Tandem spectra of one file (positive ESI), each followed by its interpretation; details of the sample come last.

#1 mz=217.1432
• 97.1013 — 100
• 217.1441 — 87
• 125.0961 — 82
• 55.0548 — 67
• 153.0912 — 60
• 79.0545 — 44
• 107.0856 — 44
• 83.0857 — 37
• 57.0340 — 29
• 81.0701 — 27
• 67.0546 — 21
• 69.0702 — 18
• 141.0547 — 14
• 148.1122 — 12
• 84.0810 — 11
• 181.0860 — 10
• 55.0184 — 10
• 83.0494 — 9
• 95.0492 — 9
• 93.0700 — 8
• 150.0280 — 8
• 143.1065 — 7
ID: Small ions: 148.1122 C10H14N+, 97.1013 C7H13+, 84.0810 C5H10N+, 83.0857 C6H11+, 81.0701 C6H9+, 69.0702 C5H9+, 67.0546 C5H7+, 57.0340 C3H5O+, 55.0548 C4H7+, 55.0184 C3H3O+. Retention time: 2.2 min.

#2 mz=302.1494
• 159.0918 — 100 "C10H11N2+"
• 285.1229 — 51 "C16H17N2O3+ loss of NH3"
• 70.0655 — 44 "C4H8N+"
• 170.0601 — 28 "C11H8NO+"
• 116.0706 — 27 "C5H10NO2+"
• 86.0966 — 23 "C5H12N+"
• 114.0550 — 22 "C5H8NO2+"
• 132.0808 — 20 "C9H10N+"
• 144.0809 — 17 "C10H10N+"
• 144.1018 — 14 "C7H14NO2+"
• 85.0285 — 14 "C4H5O2+"
• 130.0652 — 14 "C9H8N+"
• 84.0809 — 13 "C5H10N+"
• 143.1177 — 11 "C7H15N2O+"
• 302.1486 — 11 "C16H20N3O3+ (precursor)"
• 145.0499 — 7
• 257.1279 — 7 "C15H17N2O2+ loss of CH3NO"
• 171.0765 — 7 "C7H11N2O3+"
• 172.0760 — 5 "C11H10NO+"
• 127.0390 — 5 "C6H7O3+"
• 267.1230 — 5
• 161.0598 — 5 "C10H9O2+"
ID: Likely trp-pro, NC(Cc1c[nH]c2ccccc12)C(=O)N1CCCC1C(=O)O or a close isomer (C16H19N3O3, [M+H]+). Confidence 0.90. Retention time: 2.1 min.
Chance of each structure for C16H19N3O3 [M+H]+: trp-pro, NC(Cc1c[nH]c2ccccc12)C(=O)N1CCCC1C(=O)O (90%); not listed (10%)

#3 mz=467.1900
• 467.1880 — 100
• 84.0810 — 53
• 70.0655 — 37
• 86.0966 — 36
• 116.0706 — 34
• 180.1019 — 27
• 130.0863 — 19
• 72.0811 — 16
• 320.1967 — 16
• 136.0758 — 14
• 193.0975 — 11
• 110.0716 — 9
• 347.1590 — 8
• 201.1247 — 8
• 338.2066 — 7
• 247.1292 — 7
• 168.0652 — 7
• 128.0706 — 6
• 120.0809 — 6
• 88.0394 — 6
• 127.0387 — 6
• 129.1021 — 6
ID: Small ions: 120.0809 C8H10N+, 116.0706 C5H10NO2+, 88.0394 C3H6NO2+, 86.0966 C5H12N+, 84.0810 C5H10N+, 72.0811 C4H10N+, 70.0655 C4H8N+. Often a marker: 86.0966 (leucine or isoleucine immonium), 84.0810 (lysine or pipecolate immonium), 70.0655 (proline immonium); isomers are possible. Ranked ion formulas (unconfirmed): C18H31N2O12+, score 0.10. Retention time: 2.1 min.

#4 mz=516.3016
• 89.0598 — 100 "C4H9O2+"
• 133.0860 — 53
• 87.0442 — 42 "C4H7O2+"
• 99.0441 — 39 "C5H7O2+"
• 111.0441 — 25 "C6H7O2+"
• 155.0703 — 22 "C8H11O3+"
• 499.2751 — 18 "C22H43O12+ loss of NH3"
• 69.0338 — 16 "C4H5O+"
• 83.0493 — 10 "C5H7O+"
• 125.0598 — 10 "C7H9O2+"
• 177.1122 — 9 "C8H17O4+"
• 131.0704 — 7 "C6H11O3+"
• 173.0810 — 7 "C8H13O4+"
• 305.1589 — 6
• 199.0964 — 5 "C10H15O4+"
• 151.0965 — 5 "C6H15O4+"
• 195.1229 — 5 "C8H19O5+"
• 73.0287 — 5 "C3H5O2+"
• 261.1332 — 5 "C12H21O6+"
• 137.0598 — 5 "C8H9O2+"
• 129.0547 — 4 "C6H9O3+"
• 95.0492 — 4 "C6H7O+"
ID: Tentative composition C22H46NO12+. Confidence 0.69. Retention time: 2.2 min.
Chance of each structure for C22H42O12 [M+NH4]+: OCCOCCOCCOCCOC1COC2C(OCCOCCOCCOCCO)COC12 (28%); O=C(CCCCC(=O)OCCOCCOCCOCCO)OCCOCCOCCOCCO (6%); OCCOCCOCCOCCOCCOC1COC2C(OCCOCCOCCO)COC12 (in silico) (3%); not listed (63%)

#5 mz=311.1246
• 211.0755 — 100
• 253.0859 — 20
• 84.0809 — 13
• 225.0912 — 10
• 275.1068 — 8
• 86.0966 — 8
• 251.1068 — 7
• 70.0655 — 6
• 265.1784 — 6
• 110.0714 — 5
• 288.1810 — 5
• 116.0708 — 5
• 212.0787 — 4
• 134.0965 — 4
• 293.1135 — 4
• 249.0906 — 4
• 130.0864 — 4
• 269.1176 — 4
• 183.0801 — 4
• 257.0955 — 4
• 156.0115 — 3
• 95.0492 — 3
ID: Tentative composition C14H19N2O6+. This spectrum alone may not be enough to confirm it. Some main peaks are unassigned, so the spectrum may be mixed. Retention time: 2.1 min.

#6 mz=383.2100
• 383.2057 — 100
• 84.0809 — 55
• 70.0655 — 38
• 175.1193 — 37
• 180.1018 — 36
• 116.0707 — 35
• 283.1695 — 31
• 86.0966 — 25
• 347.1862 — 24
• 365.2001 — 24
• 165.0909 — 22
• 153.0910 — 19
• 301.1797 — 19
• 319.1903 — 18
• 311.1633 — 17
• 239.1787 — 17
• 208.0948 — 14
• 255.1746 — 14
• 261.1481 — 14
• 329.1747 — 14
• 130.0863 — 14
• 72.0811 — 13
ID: Neutral losses: H2O to 365.2001. Small ions: 116.0707 C5H10NO2+, 86.0966 C5H12N+, 84.0809 C5H10N+, 72.0811 C4H10N+, 70.0655 C4H8N+. Often a marker: 86.0966 (leucine or isoleucine immonium), 84.0809 (lysine or pipecolate immonium), 70.0655 (proline immonium); isomers are possible. Ranked ion formulas (unconfirmed): C20H32ClN2O3+, score 0.15; C21H27N4O3+, score 0.13. Retention time: 2.2 min.

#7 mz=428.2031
• 184.0735 — 100 "C5H15NO4P+"
• 104.1071 — 99 "C5H14NO+"
• 86.0966 — 20 "C5H12N+"
• 428.2036 — 16 "C17H35NO9P+ (precursor)"
• 116.0707 — 6 "C5H10NO2+"
• 410.1939 — 6 "C17H33NO8P+ loss of H2O"
• 124.9999 — 6 "C2H6O4P+"
• 60.0813 — 5 "C3H10N+"
• 70.0655 — 4
• 84.0810 — 4
• 245.1383 — 2
• 125.0963 — 2
ID: Probably LPC 9:1;O2, C17H34NO9P, as [M+H]+. Confidence 0.78. Retention time: 2.2 min.

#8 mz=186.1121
• 126.0914 — 100 "C7H12NO+ loss of C2H4O2"
• 186.1125 — 48 "C9H16NO3+ (precursor)"
• 140.1069 — 33 "C8H14NO+ loss of CH2O2"
• 83.0857 — 12 "C6H11+"
• 121.1012 — 8
• 84.0810 — 6 "C5H10N+"
• 122.0964 — 5 "C8H12N+ loss of CH2O2 + H2O"
• 55.0547 — 5 "C4H7+"
• 81.0701 — 5 "C6H9+"
• 71.0495 — 4
• 139.1119 — 3
• 86.0966 — 3
• 127.0949 — 3
• 95.0856 — 3
• 123.0805 — 3
• 84.0151 — 3
• 153.0484 — 3
• 84.9599 — 3
• 149.0123 — 3
• 107.0856 — 3
• 80.0498 — 3
• 93.0700 — 2
ID: Ion formula C9H16NO3+; adduct and structure open. This scan alone may not settle the call. Confidence 0.97. Retention time: 2.2 min.

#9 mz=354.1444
• 150.0551 — 100 "C8H8NO2+"
• 152.0707 — 82 "C8H10NO2+"
• 281.1281 — 62 "C17H17N2O2+ loss of C2H3NO2"
• 130.0652 — 58 "C9H8N+"
• 225.0872 — 52 "C10H13N2O4+"
• 275.1176 — 35 "C18H15N2O+ loss of CH5NO3"
• 354.1458 — 35 "C19H20N3O4+ (precursor)"
• 163.0868 — 34 "C9H11N2O+"
• 310.1544 — 31 "C18H20N3O2+ loss of CO2"
• 292.1444 — 28 "C18H18N3O+ loss of CH2O3"
• 293.1276 — 27 "C18H17N2O2+ loss of CH3NO2"
• 84.0809 — 26 "C5H10N+"
• 170.1177 — 22
• 249.1024 — 21 "C16H13N2O+"
• 267.1127 — 18 "C16H15N2O2+ loss of C3H5NO2"
• 98.0965 — 18 "C6H12N+"
• 207.0766 — 17 "C10H11N2O3+"
• 70.0655 — 17 "C4H8N+"
• 181.0974 — 16 "C9H13N2O2+"
• 159.0918 — 15 "C10H11N2+"
• 86.0966 — 13 "C5H12N+"
• 134.0602 — 12 "C8H8NO+"
ID: Ion C19H20N3O4+, likely [M+H]+ of C19H19N3O4; structure open. Confidence 0.86. Retention time: 2.2 min.
Chance of each structure for C19H19N3O4 [M+H]+: Cc1ncc(CO)c(C2NC(C(=O)O)Cc3c2[nH]c2ccccc32)c1O (46%); Cc1ncc(CO)c(C=NC(Cc2c[nH]c3ccccc23)C(=O)O)c1O (9%); O=C(O)C1=CC(=CC=NC(Cc2c[nH]c3ccccc23)C(=O)O)CCN1 (3%); not listed (42%)

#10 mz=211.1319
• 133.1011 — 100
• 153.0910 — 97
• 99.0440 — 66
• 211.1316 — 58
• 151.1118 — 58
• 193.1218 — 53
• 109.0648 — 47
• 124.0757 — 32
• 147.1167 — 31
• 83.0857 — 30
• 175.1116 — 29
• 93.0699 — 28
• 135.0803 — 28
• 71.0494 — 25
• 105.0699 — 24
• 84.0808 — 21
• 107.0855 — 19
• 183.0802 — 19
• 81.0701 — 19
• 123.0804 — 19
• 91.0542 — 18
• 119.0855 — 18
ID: Neutral losses: H2O to 193.1218, 2 H2O to 175.1116, C2H4O2 to 151.1118, CH2O2 + H2O to 147.1167. Small ions: 147.1167 C11H15+, 119.0855 C9H11+, 107.0855 C8H11+, 105.0699 C8H9+, 93.0699 C7H9+, 91.0542 C7H7+, 83.0857 C6H11+, 81.0701 C6H9+. Often a marker: 91.0542 (benzyl or tropylium); isomers are possible. Retention time: 2.1 min.

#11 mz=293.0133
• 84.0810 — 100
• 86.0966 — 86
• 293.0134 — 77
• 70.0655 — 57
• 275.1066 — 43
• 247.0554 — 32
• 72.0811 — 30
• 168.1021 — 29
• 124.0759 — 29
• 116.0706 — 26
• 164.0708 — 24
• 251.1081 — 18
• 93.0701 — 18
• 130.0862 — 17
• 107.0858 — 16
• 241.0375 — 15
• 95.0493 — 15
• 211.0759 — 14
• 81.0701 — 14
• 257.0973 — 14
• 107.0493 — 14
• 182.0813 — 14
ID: Tentative composition C9H10N4NaO2S2+. This ion alone may not settle the call. Retention time: 2.2 min.

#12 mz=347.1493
• 211.0755 — 100 "C14H11O2+"
• 253.0859 — 17 "C16H13O3+ loss of C3H10O3"
• 225.0912 — 14 "C15H13O2+"
• 275.1065 — 13 "C19H15O2+ loss of H8O4"
• 251.1067 — 11 "C17H15O2+ loss of C2H8O4"
• 257.0960 — 7 "C19H13O+ loss of H10O5"
• 311.1272 — 6 "C19H19O4+ loss of 2 H2O"
• 293.1167 — 6 "C19H17O3+ loss of 3 H2O"
• 212.0788 — 5
• 107.0492 — 5 "C7H7O+"
• 269.1169 — 5 "C17H17O3+ loss of C2H6O3"
• 249.0908 — 3
• 84.0809 — 3
• 233.0964 — 3
• 183.0806 — 3
• 265.1220 — 3
• 86.0966 — 3
• 235.0755 — 2
• 199.0755 — 2
• 247.1120 — 2
• 70.0655 — 2
• 229.1012 — 2
ID: [M+H]+ of C19H22O6; a weak lead is Oc1ccc2cc1-c1cc(ccc1O)CC(O)C(O)CC(O)C(O)C2 or something close to it. Confidence 0.51. Retention time: 2.1 min.
Chance of each structure for C19H22O6 [M+H]+: Oc1ccc2cc1-c1cc(ccc1O)CC(O)C(O)CC(O)C(O)C2 (35%); Oc1ccc2cc1-c1cc(ccc1O)CC(O)C(O)C(O)CC(O)C2 (11%); not listed (54%)

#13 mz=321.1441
• 164.0708 — 100 "C9H10NO2+"
• 136.0758 — 98 "C8H10NO+"
• 182.0813 — 68 "C9H12NO3+"
• 150.0551 — 58 "C8H8NO2+"
• 122.0601 — 45 "C7H8NO+"
• 84.0810 — 30 "C5H10N+"
• 180.1020 — 25 "C10H14NO2+"
• 178.0863 — 20 "C10H12NO2+"
• 116.0706 — 17 "C5H10NO2+"
• 86.0966 — 14 "C5H12N+"
• 70.0655 — 13 "C4H8N+"
• 168.0657 — 12 "C8H10NO3+"
• 72.0811 — 10 "C4H10N+"
• 196.0970 — 9 "C10H14NO3+"
• 130.0865 — 7 "C6H12NO2+"
• 166.0866 — 6 "C9H12NO2+"
• 124.0755 — 6 "C7H10NO+"
• 275.1387 — 6 "C15H19N2O3+ loss of CH2O2"
• 302.1487 — 5
• 126.0915 — 5 "C7H12NO+"
• 111.0806 — 5 "C7H11O+"
• 303.1306 — 4
ID: Tentative composition C16H21N2O5+. This spectrum alone may not be enough to confirm it. Confidence 0.68. Retention time: 2.2 min.

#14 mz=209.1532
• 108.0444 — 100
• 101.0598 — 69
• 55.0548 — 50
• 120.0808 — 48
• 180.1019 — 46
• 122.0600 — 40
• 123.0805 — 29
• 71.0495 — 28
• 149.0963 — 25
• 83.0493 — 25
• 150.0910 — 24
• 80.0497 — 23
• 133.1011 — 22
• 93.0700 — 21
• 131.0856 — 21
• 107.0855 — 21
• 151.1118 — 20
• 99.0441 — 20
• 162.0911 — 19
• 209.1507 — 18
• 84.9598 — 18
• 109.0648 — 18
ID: Small ions: 107.0855 C8H11+, 93.0700 C7H9+, 55.0548 C4H7+. Retention time: 2.2 min.

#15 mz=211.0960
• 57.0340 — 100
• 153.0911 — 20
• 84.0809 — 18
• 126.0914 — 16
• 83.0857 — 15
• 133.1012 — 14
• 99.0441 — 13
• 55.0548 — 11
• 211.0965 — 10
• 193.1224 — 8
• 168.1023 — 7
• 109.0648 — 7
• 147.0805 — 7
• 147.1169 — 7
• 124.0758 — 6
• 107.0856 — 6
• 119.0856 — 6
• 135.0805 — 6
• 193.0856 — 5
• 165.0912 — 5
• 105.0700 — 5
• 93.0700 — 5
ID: Small ions: 119.0856 C9H11+, 107.0856 C8H11+, 105.0700 C8H9+, 93.0700 C7H9+, 83.0857 C6H11+, 57.0340 C3H5O+, 55.0548 C4H7+. Retention time: 2.2 min.

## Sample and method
Organism: Homo sapiens
Acquired on: Q Exactive
Study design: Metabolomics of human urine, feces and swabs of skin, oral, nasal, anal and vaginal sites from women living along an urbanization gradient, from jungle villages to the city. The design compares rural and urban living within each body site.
Material: feces
Method: C18 positive ESI, Q Exactive
Extract: ethanol-water (9:1)
Clinical group: healthy
Title: Amerindians UrbanizationGradient
MassIVE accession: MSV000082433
